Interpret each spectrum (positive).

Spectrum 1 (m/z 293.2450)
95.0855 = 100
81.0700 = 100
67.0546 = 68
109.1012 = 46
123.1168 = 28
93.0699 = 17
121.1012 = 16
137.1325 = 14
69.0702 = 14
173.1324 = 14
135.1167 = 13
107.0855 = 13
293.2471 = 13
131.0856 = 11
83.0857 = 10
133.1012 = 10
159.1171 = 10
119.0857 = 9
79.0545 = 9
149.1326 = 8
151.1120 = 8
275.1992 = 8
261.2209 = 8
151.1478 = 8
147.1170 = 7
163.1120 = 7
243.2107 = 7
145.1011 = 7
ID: Tentatively the lipid FA 18:3 methyl ester (C19H32O2, [M+H]+). Confidence 0.59. RT = 287 s.
Peak assignments: 67.0546 C5H7+; 69.0702 C5H9+; 79.0545 C6H7+; 81.0700 C6H9+; 83.0857 C6H11+; 93.0699 C7H9+; 95.0855 C7H11+; 107.0855 C8H11+; 109.1012 C8H13+; 119.0857 C9H11+; 123.1168 C9H15+; 131.0856 C10H11+; 135.1167 C10H15+; 137.1325 C10H17+; 145.1011 C11H13+; 147.1170 C11H15+; 149.1326 C11H17+; 151.1120 C10H15O+; 151.1478 C11H19+; 159.1171 C12H15+; 163.1120 C11H15O+; 243.2107 C18H27+ loss of CH6O2; 261.2209 C18H29O+ loss of CH4O; 293.2471 precursor

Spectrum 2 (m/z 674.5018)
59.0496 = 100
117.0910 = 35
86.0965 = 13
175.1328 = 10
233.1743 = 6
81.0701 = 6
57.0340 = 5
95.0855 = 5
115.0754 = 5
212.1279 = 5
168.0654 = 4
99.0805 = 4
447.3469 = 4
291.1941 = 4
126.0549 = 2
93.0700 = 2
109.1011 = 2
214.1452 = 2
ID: Likely PPG (11), CC(O)COC(C)COC(C)COC(C)COC(C)COC(C)COC(C)COC(C)COC(C)COC(C)COC(C)CO (C33H68O12, [M+NH4]+). Class: Organooxygen compounds. This scan alone may not settle the call. Confidence 0.79. RT = 292 s.
Ranked candidates for C33H68O12 [M+NH4]+: PPG (11), CC(O)COC(C)COC(C)COC(C)COC(C)COC(C)COC(C)COC(C)COC(C)COC(C)COC(C)CO: 0.79; other: 0.21
Peak assignments: 57.0340 C3H5O+; 59.0496 C3H7O+; 81.0701 C6H9+; 95.0855 C7H11+; 99.0805 C6H11O+; 115.0754 C6H11O2+; 117.0910 C6H13O2+; 168.0654 C8H10NO3+; 175.1328 C9H19O3+; 212.1279 C11H18NO3+; 233.1743 C12H25O4+

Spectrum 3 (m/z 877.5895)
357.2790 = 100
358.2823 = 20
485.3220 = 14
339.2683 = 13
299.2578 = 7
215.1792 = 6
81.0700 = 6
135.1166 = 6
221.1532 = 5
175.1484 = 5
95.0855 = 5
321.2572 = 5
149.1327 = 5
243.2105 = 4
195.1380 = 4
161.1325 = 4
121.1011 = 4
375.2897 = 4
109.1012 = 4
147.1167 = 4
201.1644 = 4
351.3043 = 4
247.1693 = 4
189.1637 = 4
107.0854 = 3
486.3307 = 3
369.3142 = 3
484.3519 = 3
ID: Fragments with one fitting formula: 135.1166 C10H15+, 95.0855 C7H11+, 81.0700 C6H9+. No confident formula. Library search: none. RT = 297 s

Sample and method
Source: Mus musculus
MS platform: Q Exactive
Study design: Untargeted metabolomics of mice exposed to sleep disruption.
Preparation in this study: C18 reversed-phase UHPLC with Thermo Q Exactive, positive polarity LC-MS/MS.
Strain: C57BL/6N
Method: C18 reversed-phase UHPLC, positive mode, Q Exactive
Treatment: sleep disruption (group not specified)
Project: ONR MouseStudy
Tags: Sleep disruption
